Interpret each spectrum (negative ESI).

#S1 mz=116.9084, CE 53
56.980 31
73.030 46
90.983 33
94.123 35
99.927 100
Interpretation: Likely inorganic or metal-containing ion. The spectrum may be mixed. Observed at 975 s.

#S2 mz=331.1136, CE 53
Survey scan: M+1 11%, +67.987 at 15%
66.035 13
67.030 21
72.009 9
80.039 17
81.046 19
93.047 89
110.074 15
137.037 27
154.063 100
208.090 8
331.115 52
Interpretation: Tentative composition C12H16N6NaO4-. This ion alone may not settle the call. Observed at 964 s.
Assigned peaks: 66.035 C4H4N- | 67.030 C3H3N2- | 72.009 C2H2NO2- | 80.039 C4H4N2-• | 81.046 C4H5N2- | 93.047 C5H5N2- | 137.037 C6H5N2O2- | 331.115 C12H16N6NaO4- (precursor)

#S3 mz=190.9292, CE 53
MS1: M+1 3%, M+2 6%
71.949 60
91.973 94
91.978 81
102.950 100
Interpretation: Likely inorganic or metal-containing ion. Observed at 968 s.

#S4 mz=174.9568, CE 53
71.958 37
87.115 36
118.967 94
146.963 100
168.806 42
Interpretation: Likely inorganic or metal-containing ion. Observed at 975 s.

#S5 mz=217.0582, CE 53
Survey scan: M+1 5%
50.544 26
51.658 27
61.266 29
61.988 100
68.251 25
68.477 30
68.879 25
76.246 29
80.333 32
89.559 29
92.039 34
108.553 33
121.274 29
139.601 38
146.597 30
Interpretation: Tentative composition C7H13N4S2-. Some main peaks are unassigned, so the spectrum may be mixed. Observed at 965 s.

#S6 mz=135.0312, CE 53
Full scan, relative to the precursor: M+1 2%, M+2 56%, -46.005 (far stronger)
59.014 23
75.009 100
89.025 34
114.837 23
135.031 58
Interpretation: Tentative composition C5H3N4O-. This ion alone may not settle the call. Some main peaks are unassigned, so the spectrum may be mixed. Observed at 965 s.

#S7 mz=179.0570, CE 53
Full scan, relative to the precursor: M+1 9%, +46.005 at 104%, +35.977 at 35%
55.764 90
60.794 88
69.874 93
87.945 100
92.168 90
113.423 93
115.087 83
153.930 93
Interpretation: Tentative composition C7H7N4O2-. A better scan would help confirm this. Some main peaks are unassigned, so the spectrum may be mixed. Observed at 951 s.

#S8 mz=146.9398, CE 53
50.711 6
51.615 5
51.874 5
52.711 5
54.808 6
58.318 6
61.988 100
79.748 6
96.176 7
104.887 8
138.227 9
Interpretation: Likely inorganic or metal-containing ion. A better scan would help confirm this. The spectrum may be mixed. Observed at 955 s.

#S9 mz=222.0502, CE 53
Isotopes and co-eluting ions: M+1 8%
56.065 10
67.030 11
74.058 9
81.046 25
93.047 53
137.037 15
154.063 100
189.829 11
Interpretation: Formula: undetermined. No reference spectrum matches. Observed at 965 s.

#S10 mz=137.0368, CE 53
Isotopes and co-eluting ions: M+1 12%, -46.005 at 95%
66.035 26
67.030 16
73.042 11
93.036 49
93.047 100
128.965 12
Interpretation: Tentative composition C6H5N2O2-. Observed at 971 s.
Assigned peaks: 66.035 C4H4N- (C2HNO2 lost) | 67.030 C3H3N2- (C3H2O2 lost) | 93.047 C5H5N2- (CO2 lost)

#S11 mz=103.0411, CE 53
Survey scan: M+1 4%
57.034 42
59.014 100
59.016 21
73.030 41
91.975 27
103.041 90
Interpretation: Formula: undetermined. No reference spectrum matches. Observed at 968 s.

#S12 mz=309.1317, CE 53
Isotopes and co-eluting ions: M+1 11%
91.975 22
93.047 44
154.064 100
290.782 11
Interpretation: Tentative composition C12H17N6O4-. Class: Carboxylic acids and derivatives. This ion alone may not settle the call. Observed at 964 s.
Assigned peaks: 93.047 C5H5N2-

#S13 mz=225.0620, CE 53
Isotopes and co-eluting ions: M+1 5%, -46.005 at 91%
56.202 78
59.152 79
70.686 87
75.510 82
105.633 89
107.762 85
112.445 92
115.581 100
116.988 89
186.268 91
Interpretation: Tentative composition C8H9N4O4-. This ion alone may not settle the call. Some main peaks are unassigned, so the spectrum may be mixed. Observed at 958 s.

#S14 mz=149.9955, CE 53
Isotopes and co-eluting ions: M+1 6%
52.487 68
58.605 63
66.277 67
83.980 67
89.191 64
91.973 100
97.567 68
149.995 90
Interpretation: Likely inorganic or metal-containing ion. Observed at 958 s.

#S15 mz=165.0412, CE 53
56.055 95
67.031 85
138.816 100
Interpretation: Tentative composition C6H5N4O2-. The spectrum may be mixed. Observed at 949 s.

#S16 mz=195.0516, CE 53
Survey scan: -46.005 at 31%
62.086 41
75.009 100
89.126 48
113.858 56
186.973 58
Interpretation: Tentative composition C7H7N4O3-. A better scan would help confirm this. Some main peaks are unassigned, so the spectrum may be mixed. Observed at 958 s.

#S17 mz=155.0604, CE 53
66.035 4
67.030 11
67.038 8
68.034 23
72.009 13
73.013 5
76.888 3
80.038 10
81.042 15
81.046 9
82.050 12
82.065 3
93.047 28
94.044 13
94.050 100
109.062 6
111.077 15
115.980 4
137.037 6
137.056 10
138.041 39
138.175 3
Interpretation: Formula: undetermined. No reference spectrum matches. The spectrum may be mixed. Observed at 965 s.

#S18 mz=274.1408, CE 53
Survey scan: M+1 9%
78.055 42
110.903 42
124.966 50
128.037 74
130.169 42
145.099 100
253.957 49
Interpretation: Tentative composition C11H20N3O5-. A better scan would help confirm this. Observed at 952 s.

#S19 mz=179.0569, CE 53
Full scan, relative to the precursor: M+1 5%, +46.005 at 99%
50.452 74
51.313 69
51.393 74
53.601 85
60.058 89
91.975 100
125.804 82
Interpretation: Tentative composition C7H7N4O2-. A better scan would help confirm this. Some main peaks are unassigned, so the spectrum may be mixed. Observed at 974 s.

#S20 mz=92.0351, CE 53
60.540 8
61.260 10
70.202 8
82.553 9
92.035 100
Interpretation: Tentative composition C2H6NO3-. A better scan would help confirm this. Observed at 968 s.

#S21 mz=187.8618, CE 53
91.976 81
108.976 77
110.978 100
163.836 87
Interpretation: Likely inorganic or metal-containing ion. Observed at 952 s.

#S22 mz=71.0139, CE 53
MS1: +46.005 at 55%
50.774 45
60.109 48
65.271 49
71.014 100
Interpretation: Tentative composition C3H3O2-. May be an in-source fragment. Some main peaks are unassigned, so the spectrum may be mixed. Observed at 951 s.

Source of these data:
Organism or sample type: Rattus norvegicus
MS platform: Thermo Q Exactive Orbitrap
This injection: treatment: fluoxetine; material: serum; dose: 15 mg/kg/day; time: 3 weeks treatment; health: chronic social isolation (depression model); group: Chronic social isolation
Dataset: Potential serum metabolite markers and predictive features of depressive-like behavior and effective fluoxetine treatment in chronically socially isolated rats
